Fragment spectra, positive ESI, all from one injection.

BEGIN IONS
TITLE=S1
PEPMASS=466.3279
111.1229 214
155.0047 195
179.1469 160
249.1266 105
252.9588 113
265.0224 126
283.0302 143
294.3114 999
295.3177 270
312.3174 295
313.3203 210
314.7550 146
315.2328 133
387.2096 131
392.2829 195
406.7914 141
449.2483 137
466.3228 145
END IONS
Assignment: The ion is C23H49NO6P+. Observed at 6.7 min.

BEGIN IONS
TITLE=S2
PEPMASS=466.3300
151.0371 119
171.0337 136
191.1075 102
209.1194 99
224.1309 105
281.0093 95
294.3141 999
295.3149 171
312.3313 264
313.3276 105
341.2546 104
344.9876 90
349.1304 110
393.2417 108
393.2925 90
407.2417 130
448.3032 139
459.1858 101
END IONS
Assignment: Tentatively the lipid LPE O-18:1 (C23H48NO6P, [M+H]+). Observed at 6.7 min.

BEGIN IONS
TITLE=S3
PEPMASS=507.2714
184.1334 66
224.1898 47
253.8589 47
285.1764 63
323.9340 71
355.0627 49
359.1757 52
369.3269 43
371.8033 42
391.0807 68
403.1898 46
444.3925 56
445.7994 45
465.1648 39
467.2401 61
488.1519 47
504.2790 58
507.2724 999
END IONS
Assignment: Best ion formula, uncertain: C29H40NaO6+. Another ion of the same compound would help confirm this. Observed at 7.1 min.

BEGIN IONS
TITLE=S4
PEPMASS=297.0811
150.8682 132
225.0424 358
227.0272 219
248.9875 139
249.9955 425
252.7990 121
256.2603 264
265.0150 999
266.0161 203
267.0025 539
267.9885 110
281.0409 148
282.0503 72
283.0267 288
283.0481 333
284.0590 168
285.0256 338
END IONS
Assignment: Likely siloxane background ion. A better scan would help confirm this. Confidence 0.93. Observed at 7.2 min.

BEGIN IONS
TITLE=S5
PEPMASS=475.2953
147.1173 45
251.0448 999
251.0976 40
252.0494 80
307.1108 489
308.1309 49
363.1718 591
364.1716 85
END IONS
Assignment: Best ion formula, uncertain: C28H44O4P+. A better scan would help confirm this. Confidence 0.88. Observed at 7.2 min.
Peak formulas, by exact mass: 363.1718 C20H28O4P+; 307.1108 C16H20O4P+; 147.1173 C11H15+

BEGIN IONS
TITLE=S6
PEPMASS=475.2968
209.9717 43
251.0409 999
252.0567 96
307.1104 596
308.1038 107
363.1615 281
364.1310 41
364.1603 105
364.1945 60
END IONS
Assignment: Best ion formula, uncertain: C28H44O4P+. Much of the strong signal is not assigned to this ion. Observed at 7.2 min.

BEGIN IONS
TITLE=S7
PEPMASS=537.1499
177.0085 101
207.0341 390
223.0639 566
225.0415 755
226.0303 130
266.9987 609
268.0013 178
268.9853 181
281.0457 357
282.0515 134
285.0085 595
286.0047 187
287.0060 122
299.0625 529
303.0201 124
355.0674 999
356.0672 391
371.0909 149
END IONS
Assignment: Likely siloxane background ion. Confidence 0.95. Observed at 7.8 min.

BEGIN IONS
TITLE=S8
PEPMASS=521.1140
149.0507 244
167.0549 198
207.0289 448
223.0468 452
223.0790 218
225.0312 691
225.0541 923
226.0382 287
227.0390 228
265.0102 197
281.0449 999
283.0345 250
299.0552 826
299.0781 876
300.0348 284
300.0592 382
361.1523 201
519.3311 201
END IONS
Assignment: Likely siloxane background ion. A better scan would help confirm this. Confidence 0.90. Observed at 8.5 min.

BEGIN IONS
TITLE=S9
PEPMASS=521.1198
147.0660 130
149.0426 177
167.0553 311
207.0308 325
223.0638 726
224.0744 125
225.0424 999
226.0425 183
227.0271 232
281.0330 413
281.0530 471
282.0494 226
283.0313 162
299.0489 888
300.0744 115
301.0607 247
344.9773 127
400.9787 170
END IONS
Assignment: Likely siloxane background ion. A better scan would help confirm this. Confidence 0.93. Observed at 8.5 min.

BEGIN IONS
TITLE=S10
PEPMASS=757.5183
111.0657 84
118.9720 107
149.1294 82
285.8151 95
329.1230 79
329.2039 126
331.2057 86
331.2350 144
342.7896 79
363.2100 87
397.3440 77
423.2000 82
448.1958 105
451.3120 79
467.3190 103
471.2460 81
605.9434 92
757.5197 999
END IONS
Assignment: Tentatively the lipid LPS 34:5 (C40H70NO9P, [M+NH4]+). A better scan would help confirm this. Confidence 0.67. Observed at 8.6 min.
Peak formulas, by exact mass: 757.5197 precursor; 471.2460 C19H40N2O9P+; 451.3120 C25H44N2O3P+; 149.1294 C6H17N2O2+

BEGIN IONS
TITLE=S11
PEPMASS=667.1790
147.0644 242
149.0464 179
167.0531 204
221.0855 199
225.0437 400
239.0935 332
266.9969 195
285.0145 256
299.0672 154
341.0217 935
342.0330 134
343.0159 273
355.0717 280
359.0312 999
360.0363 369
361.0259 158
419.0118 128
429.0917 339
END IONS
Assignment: Likely siloxane background ion. Confidence 0.95. Observed at 8.7 min.

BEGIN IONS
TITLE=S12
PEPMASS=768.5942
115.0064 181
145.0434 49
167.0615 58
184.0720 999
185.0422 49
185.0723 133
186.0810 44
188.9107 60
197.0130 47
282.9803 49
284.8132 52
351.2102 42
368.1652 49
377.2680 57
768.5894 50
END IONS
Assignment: Best ion formula, uncertain: C44H83NO7P+. A better scan would help confirm this. Confidence 0.68. Observed at 9.2 min.
Peak formulas, by exact mass: 768.5894 precursor; 377.2680 C23H37O4+; 184.0720 C5H15NO4P+

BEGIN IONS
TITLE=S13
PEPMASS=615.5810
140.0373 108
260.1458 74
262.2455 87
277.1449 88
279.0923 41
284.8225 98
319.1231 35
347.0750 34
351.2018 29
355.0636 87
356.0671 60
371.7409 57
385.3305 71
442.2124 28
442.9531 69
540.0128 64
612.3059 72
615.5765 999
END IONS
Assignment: Best ion formula, uncertain: C38H76N2NaO2+. Another ion of the same compound would help confirm this. Observed at 9.5 min.

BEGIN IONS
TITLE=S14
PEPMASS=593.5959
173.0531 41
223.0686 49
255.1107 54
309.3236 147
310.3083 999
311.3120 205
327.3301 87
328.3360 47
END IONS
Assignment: C38H77N2O2+; most likely C38H76N2O2 as [M+H]+. No structure assigned. A better scan would help confirm this. Confidence 0.70. Observed at 9.5 min.
Peak formulas, by exact mass: 310.3083 C20H40NO+
Candidates for C38H76N2O2 [M+H]+, with the chance of each: CCCCCCCCCCCCCCCCCC(=O)NCCNC(=O)CCCCCCCCCCCCCCCCC, p=30%; CC(C)CCCCCCCCCCCCCCC(=O)NCCNC(=O)CCCCCCCCCCCCCCC(C)C, p=5%; none of these, p=65%

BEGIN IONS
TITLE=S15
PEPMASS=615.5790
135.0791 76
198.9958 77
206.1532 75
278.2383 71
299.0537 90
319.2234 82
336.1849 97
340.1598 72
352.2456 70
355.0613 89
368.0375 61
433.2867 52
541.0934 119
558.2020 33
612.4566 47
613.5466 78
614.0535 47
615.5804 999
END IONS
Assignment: The ion is C38H76N2NaO2+. Another ion of the same compound would help confirm this. Observed at 9.5 min.

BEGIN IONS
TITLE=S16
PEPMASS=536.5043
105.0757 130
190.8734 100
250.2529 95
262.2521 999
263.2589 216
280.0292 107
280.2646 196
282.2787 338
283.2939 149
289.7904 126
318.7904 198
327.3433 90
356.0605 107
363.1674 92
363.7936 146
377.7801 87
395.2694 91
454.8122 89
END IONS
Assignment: Tentatively the lipid Cer 34:2;O2 (C34H65NO3, [M+H]+). Confidence 0.58. Observed at 9.6 min.
Peak formulas, by exact mass: 282.2787 C18H36NO+; 280.2646 C18H34NO+; 262.2521 C18H32N+; 250.2529 C17H32N+

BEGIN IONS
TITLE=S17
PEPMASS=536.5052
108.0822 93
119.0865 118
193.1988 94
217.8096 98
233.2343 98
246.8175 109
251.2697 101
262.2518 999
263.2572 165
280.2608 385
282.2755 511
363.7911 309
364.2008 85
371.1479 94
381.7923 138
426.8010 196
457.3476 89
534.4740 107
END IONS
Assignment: Tentatively the lipid Cer 34:2;O2 (C34H65NO3, [M+H]+). Much of the strong signal is not assigned to this ion. Observed at 9.6 min.

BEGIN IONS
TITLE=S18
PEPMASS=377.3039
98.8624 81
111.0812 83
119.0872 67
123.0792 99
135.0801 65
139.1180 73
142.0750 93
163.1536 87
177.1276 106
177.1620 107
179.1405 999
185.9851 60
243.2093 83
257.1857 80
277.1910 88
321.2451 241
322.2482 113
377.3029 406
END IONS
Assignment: Best ion formula, uncertain: C24H41O3+. A better scan would help confirm this. Much of the strong signal is not assigned to this ion. Observed at 9.9 min.

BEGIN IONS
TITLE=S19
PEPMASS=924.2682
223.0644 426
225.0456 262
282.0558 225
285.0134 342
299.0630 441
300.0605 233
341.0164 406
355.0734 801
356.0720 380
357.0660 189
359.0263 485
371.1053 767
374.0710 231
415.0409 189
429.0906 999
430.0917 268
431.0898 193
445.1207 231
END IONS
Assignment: Likely siloxane background ion. A better scan would help confirm this. Confidence 0.93. Observed at 9.9 min.

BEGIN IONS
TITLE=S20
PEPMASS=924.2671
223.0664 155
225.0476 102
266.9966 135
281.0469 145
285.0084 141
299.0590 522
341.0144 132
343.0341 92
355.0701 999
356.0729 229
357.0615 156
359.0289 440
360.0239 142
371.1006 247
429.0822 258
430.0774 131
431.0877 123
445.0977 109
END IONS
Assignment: Likely siloxane background ion. Confidence 0.95. Observed at 10.0 min.

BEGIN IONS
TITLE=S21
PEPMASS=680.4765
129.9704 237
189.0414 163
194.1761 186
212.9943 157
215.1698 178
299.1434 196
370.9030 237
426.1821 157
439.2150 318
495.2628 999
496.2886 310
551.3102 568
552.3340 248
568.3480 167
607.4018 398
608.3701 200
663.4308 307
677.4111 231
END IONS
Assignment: Best ion formula, uncertain: C42H67NO4P+. A better scan would help confirm this. Much of the strong signal is not assigned to this ion. Observed at 10.4 min.

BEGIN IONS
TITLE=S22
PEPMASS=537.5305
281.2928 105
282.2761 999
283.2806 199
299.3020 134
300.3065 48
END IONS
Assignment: The ion is C34H69N2O2+. A better scan would help confirm this. Much of the strong signal is not assigned to this ion. Observed at 10.4 min.

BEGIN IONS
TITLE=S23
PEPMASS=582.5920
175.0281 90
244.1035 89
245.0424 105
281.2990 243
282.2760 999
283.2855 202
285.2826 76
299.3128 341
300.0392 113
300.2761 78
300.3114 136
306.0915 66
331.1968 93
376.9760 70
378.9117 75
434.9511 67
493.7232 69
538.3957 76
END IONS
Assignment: Best ion formula, uncertain: C36H76N3O2+. A better scan would help confirm this. Much of the strong signal is not assigned to this ion. Observed at 10.4 min.

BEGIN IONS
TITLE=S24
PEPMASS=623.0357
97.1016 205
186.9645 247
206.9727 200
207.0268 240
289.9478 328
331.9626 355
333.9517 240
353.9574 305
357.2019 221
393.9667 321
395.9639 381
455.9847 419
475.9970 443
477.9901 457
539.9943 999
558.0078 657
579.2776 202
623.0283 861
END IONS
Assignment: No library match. No formula scored well. By mass alone: 97.1016 C7H13+. Observed at 10.7 min.

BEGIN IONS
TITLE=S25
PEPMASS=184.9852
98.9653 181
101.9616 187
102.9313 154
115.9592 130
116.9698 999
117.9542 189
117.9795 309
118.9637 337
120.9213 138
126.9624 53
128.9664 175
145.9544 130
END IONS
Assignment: Likely inorganic or metal-containing ion. A better scan would help confirm this. Confidence 0.78. Observed at 10.7 min.

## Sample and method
Source: Oculina patagonica
Mass spectrometer: maXis
Study design: Oculina patagonica corals and the pathogens Vibrio mediterranei and Vibrio coralliilyticus were studied alone and together, in petri-dish cultures and in coral experiments at 20 and 28 °C. Corals were uninfected, infected, or exposed to vibrios enclosed in dialysis membranes. The aim was to see how Vibrio competition changes coral metabolomes.
Material: coral tissue
Setting: 28 °C
Method: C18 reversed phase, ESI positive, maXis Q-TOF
Treatment: V. coralliilyticus alone in membrane
Project: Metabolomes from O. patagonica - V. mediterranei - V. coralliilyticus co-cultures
